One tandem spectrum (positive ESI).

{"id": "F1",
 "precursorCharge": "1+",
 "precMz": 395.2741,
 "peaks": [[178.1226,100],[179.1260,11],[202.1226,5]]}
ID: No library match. Ranked ion formulas (unconfirmed): C18H39N2O7+ (score 0.14, explains 79%). Observed at 3.4 min.

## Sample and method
Sample origin: Mus musculus
Instrument: Q Exactive
Study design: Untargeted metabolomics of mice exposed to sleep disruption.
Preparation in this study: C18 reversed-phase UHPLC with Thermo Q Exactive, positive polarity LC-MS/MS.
Strain: C57BL/6N
Treatment: sleep disruption (group not specified)
Method: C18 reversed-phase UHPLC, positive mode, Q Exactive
Dataset: ONR MouseStudy
Accession: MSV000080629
